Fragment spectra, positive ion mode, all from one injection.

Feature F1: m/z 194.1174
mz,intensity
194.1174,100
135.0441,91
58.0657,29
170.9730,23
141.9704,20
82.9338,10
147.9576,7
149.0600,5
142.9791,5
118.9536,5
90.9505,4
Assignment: C11H16NO2+; most likely C11H15NO2 as [M+H]+. No structure assigned. A better scan would help confirm this. Estimated probability 0.85. tR 71 s.
Peaks: 58.0657 C3H8N+; 135.0441 C8H7O2+ loss of C3H9N; 149.0600 C9H9O2+ loss of C2H7N; 194.1174 precursor

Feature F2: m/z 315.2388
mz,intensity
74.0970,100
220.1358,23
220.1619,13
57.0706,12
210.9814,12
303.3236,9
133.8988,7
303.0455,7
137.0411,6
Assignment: By mass alone: 74.0970 C4H12N+. Ranked ion formulas (unconfirmed): C15H31N4O3+ (score 0.09, explains 28%). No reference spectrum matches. tR 74 s.

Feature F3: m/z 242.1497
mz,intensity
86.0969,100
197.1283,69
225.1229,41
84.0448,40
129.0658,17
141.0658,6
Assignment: Tentatively CC(C)CC1NC(=O)C(CCC(N)=O)NC1=O or a related isomer (C11H19N3O3, [M+H]+). Estimated probability 0.64. tR 74 s.
Chance of each structure for C11H19N3O3 [M+H]+: CC(C)CC1NC(=O)C(CCC(N)=O)NC1=O 64%; 3-(5-butan-2-yl-3,6-dioxopiperazin-2-yl)propanamide, CCC(C)C1NC(=O)C(CCC(N)=O)NC1=O (in silico) 3%; something else 33%
Peaks: 84.0448 C4H6NO+; 86.0969 C5H12N+; 129.0658 C5H9N2O2+; 141.0658 C6H9N2O2+; 197.1283 C10H17N2O2+ loss of CH3NO; 225.1229 C11H17N2O3+ loss of NH3

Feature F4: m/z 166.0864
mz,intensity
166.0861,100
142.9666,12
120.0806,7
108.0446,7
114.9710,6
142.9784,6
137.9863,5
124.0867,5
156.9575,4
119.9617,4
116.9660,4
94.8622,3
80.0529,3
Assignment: Ion formula C9H12NO2+; adduct and structure open. tR 77 s.

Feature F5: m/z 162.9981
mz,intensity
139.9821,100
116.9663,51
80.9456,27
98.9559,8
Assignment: Likely inorganic or metal-containing ion. Estimated probability 0.80. tR 78 s.

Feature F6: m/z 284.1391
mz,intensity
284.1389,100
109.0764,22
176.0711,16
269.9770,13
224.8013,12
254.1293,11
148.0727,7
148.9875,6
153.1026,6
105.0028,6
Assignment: C16H18N3O2+; most likely C16H17N3O2 as [M+H]+. No structure assigned. A better scan would help confirm this. Estimated probability 0.70. tR 79 s.
Peaks: 109.0764 C6H9N2+; 153.1026 C8H13N2O+; 176.0711 C10H10NO2+; 254.1293 C15H16N3O+ loss of CH2O; 284.1389 precursor

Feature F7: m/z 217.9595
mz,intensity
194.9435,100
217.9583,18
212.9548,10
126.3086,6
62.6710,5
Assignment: Likely inorganic or metal-containing ion. A better scan would help confirm this. Estimated probability 0.78. tR 80 s.

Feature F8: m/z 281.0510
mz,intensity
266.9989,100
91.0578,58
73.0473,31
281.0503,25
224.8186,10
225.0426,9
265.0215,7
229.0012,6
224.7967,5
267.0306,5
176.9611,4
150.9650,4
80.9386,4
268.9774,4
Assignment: Likely siloxane background ion. Estimated probability 0.95. tR 80 s.

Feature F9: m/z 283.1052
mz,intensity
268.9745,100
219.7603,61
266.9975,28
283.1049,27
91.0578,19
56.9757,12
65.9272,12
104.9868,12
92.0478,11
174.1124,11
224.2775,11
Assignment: Ion formula C14H16N2NaO3+; adduct and structure open. Another ion of the same compound would help confirm this. Much of the strong signal is not assigned to this ion. tR 83 s.

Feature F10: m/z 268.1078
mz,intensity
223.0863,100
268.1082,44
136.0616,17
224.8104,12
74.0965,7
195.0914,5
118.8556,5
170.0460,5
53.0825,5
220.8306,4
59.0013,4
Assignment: Losses from the precursor: CH3NO to 223.0863. Ranked ion formulas (unconfirmed): C15H14N3O2+ (score 0.50, explains 45%). Top candidate: [M+H]+ of C15H13N3O2. Under C15H14N3O2+: peaks explained: 223.0863 C14H11N2O+, 195.0914 C13H11N2+. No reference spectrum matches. tR 85 s.

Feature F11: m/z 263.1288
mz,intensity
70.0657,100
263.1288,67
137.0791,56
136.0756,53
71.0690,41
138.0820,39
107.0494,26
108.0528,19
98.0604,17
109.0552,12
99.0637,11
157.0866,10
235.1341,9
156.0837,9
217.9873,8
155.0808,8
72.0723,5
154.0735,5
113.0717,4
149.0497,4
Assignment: By mass alone: 157.0866 C8H13O3+, 107.0494 C7H7O+, 98.0604 C5H8NO+, 70.0657 C4H8N+. Commonly read as 70.0657 (proline immonium), though other structures fit. No formula scored well. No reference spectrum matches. tR 92 s.

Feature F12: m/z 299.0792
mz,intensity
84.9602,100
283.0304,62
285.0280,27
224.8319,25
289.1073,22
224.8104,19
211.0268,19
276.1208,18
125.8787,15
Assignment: Ion formula C14H16KN2O3+; adduct and structure open. Another ion of the same compound would help confirm this. tR 94 s.

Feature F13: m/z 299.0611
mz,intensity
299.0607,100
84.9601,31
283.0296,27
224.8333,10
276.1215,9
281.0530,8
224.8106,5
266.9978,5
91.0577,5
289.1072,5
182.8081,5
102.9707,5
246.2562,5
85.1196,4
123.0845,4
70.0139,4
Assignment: Likely metal adduct ion. A better scan would help confirm this. Estimated probability 0.73. tR 95 s.

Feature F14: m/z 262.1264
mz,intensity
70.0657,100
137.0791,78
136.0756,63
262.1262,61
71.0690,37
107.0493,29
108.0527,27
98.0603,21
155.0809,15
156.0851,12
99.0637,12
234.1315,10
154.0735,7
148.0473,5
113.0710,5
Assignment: cyclo(tyrosyl-prolyl), O=C1NC(Cc2ccc(O)cc2)C(=O)N2CCCC12 or a close isomer (C14H16N2O3, [M+H]+). Likely class: Carboxylic acids and derivatives. The selected precursor is its M+1 isotope peak. Estimated probability 0.93. tR 97 s.

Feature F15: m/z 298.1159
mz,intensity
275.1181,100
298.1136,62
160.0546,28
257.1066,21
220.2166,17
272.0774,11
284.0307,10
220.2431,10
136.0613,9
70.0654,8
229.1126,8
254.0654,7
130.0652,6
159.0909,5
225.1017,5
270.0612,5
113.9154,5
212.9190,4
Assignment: By mass alone: 130.0652 C9H8N+, 70.0654 C4H8N+. No formula scored well. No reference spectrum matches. tR 98 s.

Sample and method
Sample origin: Escherichia coli
Instrument: Q Exactive HF
Preparation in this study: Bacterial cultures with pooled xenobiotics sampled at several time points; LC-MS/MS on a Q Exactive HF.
Run details: method: Q Exactive HF; time: time point 4
Dataset: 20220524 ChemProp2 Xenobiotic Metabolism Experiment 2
